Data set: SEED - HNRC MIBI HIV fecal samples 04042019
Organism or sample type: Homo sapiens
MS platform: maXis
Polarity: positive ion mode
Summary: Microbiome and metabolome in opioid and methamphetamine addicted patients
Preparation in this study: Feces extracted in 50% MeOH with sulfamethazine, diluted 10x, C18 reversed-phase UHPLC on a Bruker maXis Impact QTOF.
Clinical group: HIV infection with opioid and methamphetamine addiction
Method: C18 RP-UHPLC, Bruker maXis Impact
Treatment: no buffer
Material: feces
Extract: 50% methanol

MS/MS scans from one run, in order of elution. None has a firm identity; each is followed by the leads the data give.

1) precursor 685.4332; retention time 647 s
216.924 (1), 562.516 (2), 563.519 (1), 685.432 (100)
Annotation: Tentative composition C42H63NaO4P+. Another ion of the same compound would help confirm this.

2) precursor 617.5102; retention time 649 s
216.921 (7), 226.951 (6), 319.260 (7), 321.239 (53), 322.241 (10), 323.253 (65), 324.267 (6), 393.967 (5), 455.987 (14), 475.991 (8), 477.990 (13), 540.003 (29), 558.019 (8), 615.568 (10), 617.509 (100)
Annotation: Likely formula C37H70O5 ([M+Na]+, ion C37H70NaO5+). Estimated probability 0.70.
Assigned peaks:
  319.260: C19H36NaO2+
  321.239: C18H34NaO3+
  323.253: C18H36NaO3+
  617.509: C37H70NaO5+ precursor

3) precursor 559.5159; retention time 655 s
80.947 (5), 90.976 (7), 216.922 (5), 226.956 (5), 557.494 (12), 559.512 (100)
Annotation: Likely inorganic or metal-containing ion. This scan alone may not settle the call. Estimated probability 0.76.

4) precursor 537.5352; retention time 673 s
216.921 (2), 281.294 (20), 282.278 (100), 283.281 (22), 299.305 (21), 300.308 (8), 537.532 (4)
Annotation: [M+H]+ of C34H68N2O2; a weak lead is N-[2-(hexadecanoylamino)ethyl]hexadecanamide, CCCCCCCCCCCCCCCC(=O)NCCNC(=O)CCCCCCCCCCCCCCC or something close to it. Estimated probability 0.68.
Assigned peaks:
  281.294: C18H37N2+
  282.278: C18H36NO+
  299.305: C18H39N2O+
  537.532: C34H69N2O2+ precursor
Ranked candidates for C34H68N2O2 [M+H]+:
  N-[2-(hexadecanoylamino)ethyl]hexadecanamide, CCCCCCCCCCCCCCCC(=O)NCCNC(=O)CCCCCCCCCCCCCCC 0.68
  none of these 0.32

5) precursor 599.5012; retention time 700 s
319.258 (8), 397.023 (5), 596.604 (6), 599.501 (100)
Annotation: Tentative composition C37H68NaO4+. This scan alone may not settle the call.

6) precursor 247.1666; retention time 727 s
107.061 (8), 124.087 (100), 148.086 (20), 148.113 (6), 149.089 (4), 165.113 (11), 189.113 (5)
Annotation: Tentative composition C12H19N6+. Estimated probability 0.74.
Assigned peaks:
  107.061: C6H7N2+
  124.087: C6H10N3+
  148.086: C8H10N3+ loss of C4H9N3
  165.113: C8H13N4+ loss of C4H6N2
  189.113: C10H13N4+ loss of C2H6N2

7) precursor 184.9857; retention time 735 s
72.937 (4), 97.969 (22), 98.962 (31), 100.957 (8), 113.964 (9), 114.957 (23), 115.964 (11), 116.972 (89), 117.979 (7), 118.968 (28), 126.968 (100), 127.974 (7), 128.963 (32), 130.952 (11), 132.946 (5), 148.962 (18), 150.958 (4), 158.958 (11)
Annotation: Likely inorganic or metal-containing ion. Estimated probability 0.80.

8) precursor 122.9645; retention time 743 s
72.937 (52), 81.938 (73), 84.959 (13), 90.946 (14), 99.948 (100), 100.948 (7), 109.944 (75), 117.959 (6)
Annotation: Likely inorganic or metal-containing ion. Estimated probability 0.80.

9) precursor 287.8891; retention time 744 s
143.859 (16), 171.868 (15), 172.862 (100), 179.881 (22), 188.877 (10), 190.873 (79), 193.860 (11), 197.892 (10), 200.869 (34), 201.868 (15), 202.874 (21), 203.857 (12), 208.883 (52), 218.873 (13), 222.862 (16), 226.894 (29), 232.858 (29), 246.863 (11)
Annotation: Likely inorganic or metal-containing ion. Estimated probability 0.80.

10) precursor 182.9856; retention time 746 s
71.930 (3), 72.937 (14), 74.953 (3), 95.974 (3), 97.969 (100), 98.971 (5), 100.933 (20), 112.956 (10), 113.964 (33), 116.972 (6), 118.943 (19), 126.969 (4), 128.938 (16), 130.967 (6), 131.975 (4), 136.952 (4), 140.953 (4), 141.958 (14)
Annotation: Likely inorganic or metal-containing ion. Estimated probability 0.80.
